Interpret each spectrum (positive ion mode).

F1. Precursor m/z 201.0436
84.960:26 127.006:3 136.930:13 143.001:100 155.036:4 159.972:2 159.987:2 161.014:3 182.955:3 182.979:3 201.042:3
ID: Reads as metal adduct ion. Retention 8.6 min.

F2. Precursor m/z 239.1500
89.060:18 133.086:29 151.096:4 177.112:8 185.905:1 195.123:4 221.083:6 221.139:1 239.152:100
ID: [M+H]+ of C10H22O6, probably pentaethylene glycol, OCCOCCOCCOCCOCCO. Retention 9.8 min.
Assigned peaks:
- 89.060 = C4H9O2+ (*CCOCCO)
- 133.086 = C6H13O3+ (*CCOCCOCCO)
- 151.096 = C6H15O4+ (*OCCOCCOCCO)
- 177.112 = C8H17O4+ (*CCOCCOCCOCCO)
- 195.123 = C8H19O5+ (loss of C2H4O)
- 239.152 = C10H23O6+ (precursor)
Chance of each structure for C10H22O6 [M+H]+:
- pentaethylene glycol, OCCOCCOCCOCCOCCO (87%)
- not listed (13%)

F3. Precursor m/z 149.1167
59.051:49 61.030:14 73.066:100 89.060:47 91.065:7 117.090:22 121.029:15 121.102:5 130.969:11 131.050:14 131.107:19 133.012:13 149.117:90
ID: C7H17O3+; most likely C7H16O3 as [M+H]+. No structure assigned. This scan alone may not settle the call. Retention 10.3 min.
Assigned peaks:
- 73.066 = C4H9O+ (loss of C3H8O2)
- 89.060 = C4H9O2+ (loss of C3H8O)
- 131.107 = C7H15O2+ (loss of H2O)
- 149.117 = C7H17O3+ (precursor)

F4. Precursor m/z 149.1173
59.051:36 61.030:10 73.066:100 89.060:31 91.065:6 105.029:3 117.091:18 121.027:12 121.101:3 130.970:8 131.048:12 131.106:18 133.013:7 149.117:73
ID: C7H17O3+; most likely C7H16O3 as [M+H]+. No structure assigned. Retention 10.4 min.
Assigned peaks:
- 61.030 = C2H5O2+ (loss of C5H12O)
- 73.066 = C4H9O+ (loss of C3H8O2)
- 89.060 = C4H9O2+ (loss of C3H8O)
- 117.091 = C6H13O2+ (loss of CH4O)
- 131.106 = C7H15O2+ (loss of H2O)
- 149.117 = C7H17O3+ (precursor)

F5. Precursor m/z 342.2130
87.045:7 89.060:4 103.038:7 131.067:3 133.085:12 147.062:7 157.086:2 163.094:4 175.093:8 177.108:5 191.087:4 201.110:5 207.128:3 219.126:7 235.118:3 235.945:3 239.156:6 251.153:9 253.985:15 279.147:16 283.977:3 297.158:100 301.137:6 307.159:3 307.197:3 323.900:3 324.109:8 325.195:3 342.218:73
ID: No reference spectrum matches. Formula candidates: C14H32NO8+ (score 0.23, explains 42%). By mass alone: 87.045 C4H7O2+. Retention 10.6 min.

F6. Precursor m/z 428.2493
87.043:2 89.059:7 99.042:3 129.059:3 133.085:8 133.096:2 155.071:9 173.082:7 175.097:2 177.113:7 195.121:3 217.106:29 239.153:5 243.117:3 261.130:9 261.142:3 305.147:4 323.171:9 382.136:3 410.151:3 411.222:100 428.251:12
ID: C18H38NO10+; most likely C18H34O10 as [M+NH4]+. No structure assigned. Retention 11.3 min.
Assigned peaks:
- 89.059 = C4H9O2+
- 133.085 = C6H13O3+
- 155.071 = C8H11O3+
- 173.082 = C8H13O4+
- 177.113 = C8H17O4+
- 323.171 = C14H27O8+
- 411.222 = C18H35O10+ (loss of NH3)
- 428.251 = C18H38NO10+ (precursor)
Chance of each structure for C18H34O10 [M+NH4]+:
- OCCOCCOCCOCCOCCOC1COC2C(OCCO)COC12 (in silico) (7%)
- OCCOCCOCCOCCOCCOCCOC1COC2C(O)COC12 (in silico) (5%)
- not listed (88%)

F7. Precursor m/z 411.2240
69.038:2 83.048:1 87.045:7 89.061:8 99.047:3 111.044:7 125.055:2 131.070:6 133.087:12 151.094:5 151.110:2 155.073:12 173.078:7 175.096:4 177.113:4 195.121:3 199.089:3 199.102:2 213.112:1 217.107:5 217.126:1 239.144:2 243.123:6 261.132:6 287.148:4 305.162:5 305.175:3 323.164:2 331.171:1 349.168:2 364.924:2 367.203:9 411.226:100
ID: Best ion formula, uncertain: C18H35O10+. This ion alone may not settle the call. Retention 11.4 min.

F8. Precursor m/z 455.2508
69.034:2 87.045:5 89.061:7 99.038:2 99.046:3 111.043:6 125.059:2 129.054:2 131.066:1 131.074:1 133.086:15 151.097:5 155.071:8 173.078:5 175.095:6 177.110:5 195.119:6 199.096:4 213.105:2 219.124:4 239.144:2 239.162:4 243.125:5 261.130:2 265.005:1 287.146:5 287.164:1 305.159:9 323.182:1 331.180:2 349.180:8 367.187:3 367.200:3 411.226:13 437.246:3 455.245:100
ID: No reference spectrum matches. No confident formula. By mass alone: 89.061 C4H9O2+, 87.045 C4H7O2+. Retention 11.8 min.

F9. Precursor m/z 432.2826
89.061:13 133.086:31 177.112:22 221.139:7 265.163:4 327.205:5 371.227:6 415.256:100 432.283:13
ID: [M+NH4]+ of C18H38O10, probably Nonaethylene glycol, OCCOCCOCCOCCOCCOCCOCCOCCOCCO. Retention 11.8 min.
Assigned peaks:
- 89.061 = C4H9O2+ (*CCOCCO)
- 133.086 = C6H13O3+ (*CCOCCOCCO)
- 177.112 = C8H17O4+ (*CCOCCOCCOCCO)
- 221.139 = C10H21O5+ (*CCOCCOCCOCCOCCO)
- 327.205 = C14H31O8+ (*OCCOCCOCCOCCOCCOCCOCCO)
- 371.227 = C16H35O9+ (*OCCOCCOCCOCCOCCOCCOCCOCCO)
- 415.256 = C18H39O10+ (loss of NH3)
- 432.283 = C18H42NO10+ (precursor)
Chance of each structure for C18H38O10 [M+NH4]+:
- Nonaethylene glycol, OCCOCCOCCOCCOCCOCCOCCOCCOCCO (86%)
- not listed (14%)

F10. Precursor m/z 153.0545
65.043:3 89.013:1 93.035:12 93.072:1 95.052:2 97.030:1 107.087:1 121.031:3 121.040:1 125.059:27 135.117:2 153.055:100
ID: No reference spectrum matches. Formula candidates: C8H9O3+ (score 0.89, explains 50%). The first would be C8H8O3 as [M+H]+. If C8H9O3+: assigned ions: 125.059 C7H9O2+, 93.035 C6H5O+. Losses from the precursor: CO to 125.059. Retention 12.0 min.

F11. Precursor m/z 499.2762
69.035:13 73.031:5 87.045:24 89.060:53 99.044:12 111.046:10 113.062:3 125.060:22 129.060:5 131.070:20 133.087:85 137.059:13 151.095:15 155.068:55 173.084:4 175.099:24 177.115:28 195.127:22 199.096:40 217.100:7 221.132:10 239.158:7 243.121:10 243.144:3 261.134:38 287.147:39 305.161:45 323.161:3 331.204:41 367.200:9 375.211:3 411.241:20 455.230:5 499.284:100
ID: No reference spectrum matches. No confident formula. By mass alone: 111.046 C6H7O2+, 89.060 C4H9O2+, 87.045 C4H7O2+, 69.035 C4H5O+. Retention 12.1 min.

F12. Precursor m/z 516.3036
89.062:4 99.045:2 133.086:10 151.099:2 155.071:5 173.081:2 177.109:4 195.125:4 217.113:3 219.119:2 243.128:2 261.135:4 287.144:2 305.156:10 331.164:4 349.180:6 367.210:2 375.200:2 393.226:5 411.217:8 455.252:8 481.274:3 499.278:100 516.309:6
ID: [M+NH4]+ of C22H42O12; best candidate, uncertain: OCCOCCOCCOCCOC1COC2C(OCCOCCOCCOCCO)COC12. Retention 12.1 min.
Assigned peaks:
- 133.086 = C6H13O3+
- 155.071 = C8H11O3+
- 455.252 = C20H39O11+ (loss of C2H7NO)
- 499.278 = C22H43O12+ (loss of NH3)
- 516.309 = C22H46NO12+ (precursor)
Chance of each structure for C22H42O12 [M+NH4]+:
- OCCOCCOCCOCCOC1COC2C(OCCOCCOCCOCCO)COC12 (56%)
- O=C(CCCCC(=O)OCCOCCOCCOCCO)OCCOCCOCCOCCO (7%)
- not listed (37%)

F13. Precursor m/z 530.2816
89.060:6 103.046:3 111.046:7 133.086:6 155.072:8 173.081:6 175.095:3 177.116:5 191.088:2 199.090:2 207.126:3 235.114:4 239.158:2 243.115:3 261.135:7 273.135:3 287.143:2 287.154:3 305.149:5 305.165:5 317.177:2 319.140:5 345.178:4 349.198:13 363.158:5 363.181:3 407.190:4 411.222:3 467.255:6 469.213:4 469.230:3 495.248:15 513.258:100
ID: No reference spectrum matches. Formula candidates: C26H41N3NaO7+ (score 0.09, explains 100%). Losses from the precursor: NH3 to 513.258, H2O + NH3 to 495.248. By mass alone: 111.046 C6H7O2+, 89.060 C4H9O2+. Retention 12.2 min.

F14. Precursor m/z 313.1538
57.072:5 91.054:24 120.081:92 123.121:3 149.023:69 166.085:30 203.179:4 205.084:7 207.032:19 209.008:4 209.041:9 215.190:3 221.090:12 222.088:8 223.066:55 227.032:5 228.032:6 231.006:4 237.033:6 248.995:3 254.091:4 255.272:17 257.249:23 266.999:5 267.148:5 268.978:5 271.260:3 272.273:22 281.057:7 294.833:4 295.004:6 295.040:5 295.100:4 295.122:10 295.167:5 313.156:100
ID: Best ion formula, uncertain: C18H21N2O3+. The call may need more than this one scan. Retention 12.2 min.

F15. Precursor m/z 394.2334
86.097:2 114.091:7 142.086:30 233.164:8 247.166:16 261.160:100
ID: C20H32N3O5+; most likely C20H31N3O5 as [M+H]+. No structure assigned. Retention 12.3 min.
Assigned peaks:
- 114.091 = C6H12NO+
- 142.086 = C7H12NO2+
- 233.164 = C14H21N2O+
- 247.166 = C11H23N2O4+
- 261.160 = C15H21N2O2+

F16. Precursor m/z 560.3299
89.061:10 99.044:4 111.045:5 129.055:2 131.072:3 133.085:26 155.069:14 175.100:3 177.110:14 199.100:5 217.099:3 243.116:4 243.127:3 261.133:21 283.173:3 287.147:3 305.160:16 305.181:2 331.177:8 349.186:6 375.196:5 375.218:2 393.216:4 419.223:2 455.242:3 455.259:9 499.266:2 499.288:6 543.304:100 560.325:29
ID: Best ion formula, uncertain: C24H50NO13+. Retention 12.3 min.
Assigned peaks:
- 89.061 = C4H9O2+
- 99.044 = C5H7O2+
- 111.045 = C6H7O2+
- 133.085 = C6H13O3+
- 261.133 = C12H21O6+
- 305.160 = C14H25O7+
- 543.304 = C24H47O13+ (loss of NH3)
- 560.325 = C24H50NO13+ (precursor)

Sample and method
Mass spectrometer: TripleTOF 5600
Run details: run type: blank; method: TripleTOF 5600+ positive, Phenyl-Hexyl nanoLC
Title: Untargeted Metabolomics of cell-free extracts from Aspergillus sydowii grown under low- and high-salt conditions
